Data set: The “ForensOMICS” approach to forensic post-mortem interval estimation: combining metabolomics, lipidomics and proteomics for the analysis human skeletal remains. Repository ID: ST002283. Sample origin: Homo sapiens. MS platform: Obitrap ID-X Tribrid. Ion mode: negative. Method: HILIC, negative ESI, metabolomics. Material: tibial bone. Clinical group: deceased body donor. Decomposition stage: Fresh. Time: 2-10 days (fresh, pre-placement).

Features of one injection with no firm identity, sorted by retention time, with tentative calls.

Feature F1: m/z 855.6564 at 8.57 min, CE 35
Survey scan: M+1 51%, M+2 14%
    797.6460	100
    281.2467	23 = C18H33O2-
    168.0420	11 = C4H11NO4P-
    125.0963	10 = C8H13O-
    789.6237	9
    796.6428	7
    811.4701	7
    187.0960	6 = C9H15O4-
    243.1228	5 = C12H19O5-
    525.3769	5
Interpretation: Ion C48H92N2O8P-, likely [M+CH3COO]- of C46H89N2O6P; structure open. Class: Sphingolipids. Confidence 0.80.

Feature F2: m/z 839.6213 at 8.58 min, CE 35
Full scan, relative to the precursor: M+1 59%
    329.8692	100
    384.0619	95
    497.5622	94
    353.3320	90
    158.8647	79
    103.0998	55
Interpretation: Best ion formula, uncertain: C45H89N2NaO8P-. This ion alone may not settle the call.

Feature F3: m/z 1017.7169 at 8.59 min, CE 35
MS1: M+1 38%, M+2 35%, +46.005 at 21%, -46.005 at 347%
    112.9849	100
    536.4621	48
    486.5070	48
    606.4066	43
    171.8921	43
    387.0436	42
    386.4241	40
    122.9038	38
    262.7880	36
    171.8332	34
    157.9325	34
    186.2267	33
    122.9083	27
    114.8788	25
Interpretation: Best ion formula, uncertain: C64H98NaO8-. This ion alone may not settle the call. Much of the strong signal is not assigned to this ion.

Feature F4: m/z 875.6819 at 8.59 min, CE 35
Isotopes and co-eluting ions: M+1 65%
    815.6613	100 = C46H92N2O7P-
    168.0420	18 = C4H11NO4P-
Interpretation: Tentatively the lipid SM 42:1;O3 (C47H95N2O7P, [M+HCOO]-). Confidence 0.69.

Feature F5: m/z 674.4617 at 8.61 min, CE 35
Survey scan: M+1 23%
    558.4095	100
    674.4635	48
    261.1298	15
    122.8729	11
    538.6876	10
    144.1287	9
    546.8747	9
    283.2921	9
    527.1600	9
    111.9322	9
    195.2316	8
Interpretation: Candidate ion formulas, none certain: C39H64NO8- (37% of fragment height).

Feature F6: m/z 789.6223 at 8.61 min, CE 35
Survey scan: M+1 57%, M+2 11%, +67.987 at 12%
    789.6219	100 = C48H85O8- (precursor)
    281.2468	89 = C18H33O2-
    525.3770	79 = C30H53O7-
    125.0963	67 = C8H13O-
    187.0963	43 = C9H15O4-
    527.3936	38 = C30H55O7-
    283.2625	36 = C18H35O2-
    523.3615	30 = C30H51O7-
    279.2314	20 = C18H31O2-
    243.1222	16 = C12H19O5-
    261.1324	16 = C12H21O6-
    151.1120	12 = C10H15O-
    255.2314	10 = C16H31O2-
    97.0652	6 = C6H9O-
    543.1708	6
    410.9554	6
    510.4088	5
    523.3218	5 = C29H47O8-
    279.2147	5 = C14H31O5-
    164.8426	5
    141.8437	5
    122.8469	4
Interpretation: Best ion formula, uncertain: C48H85O8-.

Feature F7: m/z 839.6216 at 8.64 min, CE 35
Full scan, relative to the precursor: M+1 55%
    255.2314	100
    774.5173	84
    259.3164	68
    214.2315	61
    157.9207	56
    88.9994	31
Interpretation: Composition C45H89N2NaO8P-; not identified further. This ion alone may not settle the call. Much of the strong signal is not assigned to this ion.

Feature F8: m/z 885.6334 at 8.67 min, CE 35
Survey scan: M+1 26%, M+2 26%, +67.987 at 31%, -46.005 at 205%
    112.9849	100 = C2H2NaO4-
    757.6217	60
    707.4913	31
    307.2849	23
    423.8279	22
    208.2040	20 = C12H27NNa-
    211.8294	20
    207.8702	19
    152.0825	19
    116.1039	15
    94.0212	13
Interpretation: Best ion formula, uncertain: C46H91N2NaO10P-. This ion alone may not settle the call. Confidence 0.73.
